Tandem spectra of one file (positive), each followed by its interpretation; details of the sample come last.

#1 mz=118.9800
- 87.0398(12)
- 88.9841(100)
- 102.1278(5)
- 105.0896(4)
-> Likely inorganic or metal-containing ion. This scan alone may not settle the call. tR 13.6 min.

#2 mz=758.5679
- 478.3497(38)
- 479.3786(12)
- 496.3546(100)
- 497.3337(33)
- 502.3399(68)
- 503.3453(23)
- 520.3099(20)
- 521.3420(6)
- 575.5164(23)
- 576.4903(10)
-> Tentative composition C42H81NO8P+. This scan alone may not settle the call. tR 13.6 min.

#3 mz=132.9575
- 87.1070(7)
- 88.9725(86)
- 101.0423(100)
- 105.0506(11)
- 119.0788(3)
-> Likely inorganic or metal-containing ion. This scan alone may not settle the call. tR 13.6 min.

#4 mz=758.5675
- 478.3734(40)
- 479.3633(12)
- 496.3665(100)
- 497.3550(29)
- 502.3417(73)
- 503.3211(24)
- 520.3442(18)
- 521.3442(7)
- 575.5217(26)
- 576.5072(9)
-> Tentative composition C42H81NO8P+. This scan alone may not settle the call. tR 13.7 min.

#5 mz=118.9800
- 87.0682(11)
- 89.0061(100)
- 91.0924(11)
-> Likely inorganic or metal-containing ion. This scan alone may not settle the call. tR 13.7 min.

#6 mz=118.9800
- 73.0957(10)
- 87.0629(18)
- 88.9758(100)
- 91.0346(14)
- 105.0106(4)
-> Likely inorganic or metal-containing ion. This scan alone may not settle the call. tR 13.7 min.

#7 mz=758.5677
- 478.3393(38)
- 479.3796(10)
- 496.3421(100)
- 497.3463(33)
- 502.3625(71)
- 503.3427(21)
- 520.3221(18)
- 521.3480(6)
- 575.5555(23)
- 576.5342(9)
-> Tentative composition C42H81NO8P+. This scan alone may not settle the call. tR 13.7 min.
Peak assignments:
- m/z 496.3421 C24H51NO7P+
- m/z 502.3625 C27H53NO5P+
- m/z 575.5555 C35H76O3P+
- m/z 576.5342 C37H70NO3+

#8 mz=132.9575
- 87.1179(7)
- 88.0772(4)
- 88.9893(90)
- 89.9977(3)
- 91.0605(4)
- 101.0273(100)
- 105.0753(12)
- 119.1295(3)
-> Likely inorganic or metal-containing ion. This scan alone may not settle the call. tR 13.7 min.

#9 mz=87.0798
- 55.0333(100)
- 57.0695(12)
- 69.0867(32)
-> Tentative composition C5H11O+. This scan alone may not settle the call. Some main peaks are unassigned, so the spectrum may be mixed. tR 13.7 min.

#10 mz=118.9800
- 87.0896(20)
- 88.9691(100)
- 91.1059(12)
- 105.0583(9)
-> Likely inorganic or metal-containing ion. This scan alone may not settle the call. tR 13.7 min.

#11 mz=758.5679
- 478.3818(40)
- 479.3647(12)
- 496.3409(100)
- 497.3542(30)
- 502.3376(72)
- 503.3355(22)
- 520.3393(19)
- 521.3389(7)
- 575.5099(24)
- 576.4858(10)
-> Tentative composition C42H81NO8P+. This scan alone may not settle the call. tR 13.7 min.
Peak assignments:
- m/z 479.3647 C29H52O3P+
- m/z 496.3409 C24H51NO7P+
- m/z 520.3393 C26H51NO7P+

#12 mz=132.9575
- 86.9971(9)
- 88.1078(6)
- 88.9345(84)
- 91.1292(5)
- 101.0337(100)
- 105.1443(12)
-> Likely inorganic or metal-containing ion. This scan alone may not settle the call. tR 13.7 min.

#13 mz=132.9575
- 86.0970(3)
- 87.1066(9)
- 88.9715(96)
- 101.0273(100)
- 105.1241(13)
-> Likely inorganic or metal-containing ion. This scan alone may not settle the call. tR 13.7 min.

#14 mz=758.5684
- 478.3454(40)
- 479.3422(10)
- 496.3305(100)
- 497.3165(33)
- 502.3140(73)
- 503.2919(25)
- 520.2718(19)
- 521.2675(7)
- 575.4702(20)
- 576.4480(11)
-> Tentative composition C42H81NO8P+. This scan alone may not settle the call. tR 13.7 min.

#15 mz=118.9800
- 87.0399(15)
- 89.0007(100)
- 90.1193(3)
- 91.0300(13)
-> Likely inorganic or metal-containing ion. This scan alone may not settle the call. tR 13.7 min.

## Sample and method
MS platform: LTQ Orbitrap Velos (Thermo Scientific)
Preparation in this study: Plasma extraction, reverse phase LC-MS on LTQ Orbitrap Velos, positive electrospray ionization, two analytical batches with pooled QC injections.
Sample: run type: pooled QC
Title: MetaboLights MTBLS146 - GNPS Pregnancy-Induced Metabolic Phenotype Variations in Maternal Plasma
